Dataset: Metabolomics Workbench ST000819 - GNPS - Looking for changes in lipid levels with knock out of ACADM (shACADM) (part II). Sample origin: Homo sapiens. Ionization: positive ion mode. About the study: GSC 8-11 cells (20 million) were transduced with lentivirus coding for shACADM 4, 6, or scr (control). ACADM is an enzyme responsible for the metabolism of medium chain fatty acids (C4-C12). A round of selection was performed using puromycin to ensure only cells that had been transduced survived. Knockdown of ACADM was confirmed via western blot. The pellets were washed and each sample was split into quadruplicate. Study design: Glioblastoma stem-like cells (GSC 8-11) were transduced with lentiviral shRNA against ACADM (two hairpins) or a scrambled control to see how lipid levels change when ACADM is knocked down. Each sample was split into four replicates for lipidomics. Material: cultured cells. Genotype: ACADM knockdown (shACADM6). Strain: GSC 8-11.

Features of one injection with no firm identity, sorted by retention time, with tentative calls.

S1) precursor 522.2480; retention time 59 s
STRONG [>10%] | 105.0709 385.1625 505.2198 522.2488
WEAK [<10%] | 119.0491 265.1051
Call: Candidate ion formulas, none certain: C25H41NNaO7S+ (score 0.15, explains 90%). Mass differences fit NH3 to 505.2198. Small ions: 105.0709 C8H9+.

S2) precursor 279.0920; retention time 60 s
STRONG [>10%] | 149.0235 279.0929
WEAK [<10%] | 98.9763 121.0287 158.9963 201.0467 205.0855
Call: Ion formula C18H16OP+; adduct and structure open. Much of the strong signal is not assigned to this ion.

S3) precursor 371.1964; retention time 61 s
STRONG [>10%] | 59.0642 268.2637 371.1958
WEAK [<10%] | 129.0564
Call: Ion formula C21H27N2O4+; adduct and structure open. Another ion of the same compound would help confirm this.

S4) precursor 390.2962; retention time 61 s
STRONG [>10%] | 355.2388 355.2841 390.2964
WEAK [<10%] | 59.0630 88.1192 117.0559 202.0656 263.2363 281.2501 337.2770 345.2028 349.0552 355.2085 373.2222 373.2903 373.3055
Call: Best ion formula, uncertain: C22H41NNaO3+. Another ion of the same compound would help confirm this.

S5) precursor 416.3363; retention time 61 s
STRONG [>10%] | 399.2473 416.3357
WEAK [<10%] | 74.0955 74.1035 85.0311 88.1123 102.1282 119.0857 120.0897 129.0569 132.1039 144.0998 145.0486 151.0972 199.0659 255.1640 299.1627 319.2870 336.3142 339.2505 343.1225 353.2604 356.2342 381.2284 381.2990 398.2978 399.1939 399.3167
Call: Mass differences fit H2O + NH3 to 381.2990. Small ions: 119.0857 C9H11+, 88.1123 C5H14N+, 74.0955 C4H12N+.

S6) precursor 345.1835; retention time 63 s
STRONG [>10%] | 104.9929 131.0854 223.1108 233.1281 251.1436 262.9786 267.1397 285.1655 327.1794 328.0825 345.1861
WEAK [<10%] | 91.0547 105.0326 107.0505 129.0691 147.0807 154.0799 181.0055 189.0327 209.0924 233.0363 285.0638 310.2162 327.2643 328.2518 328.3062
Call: Small ions: 131.0854 C10H11+, 91.0547 C7H7+.

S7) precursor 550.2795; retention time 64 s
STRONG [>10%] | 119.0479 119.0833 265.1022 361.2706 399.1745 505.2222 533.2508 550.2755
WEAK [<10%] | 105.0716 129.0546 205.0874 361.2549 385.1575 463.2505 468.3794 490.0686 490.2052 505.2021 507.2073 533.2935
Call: Candidate ion formulas, none certain: C27H45NNaO7S+ (score 0.29, explains 73%). Mass differences fit C2H7N to 505.2222.

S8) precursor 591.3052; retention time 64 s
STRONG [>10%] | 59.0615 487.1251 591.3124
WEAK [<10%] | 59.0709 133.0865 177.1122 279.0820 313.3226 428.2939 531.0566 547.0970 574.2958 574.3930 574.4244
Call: Small ions: 133.0865 C6H13O3+, 59.0615 C2H7N2+. Often a marker: 133.0865 (polyethylene glycol unit); isomers are possible.
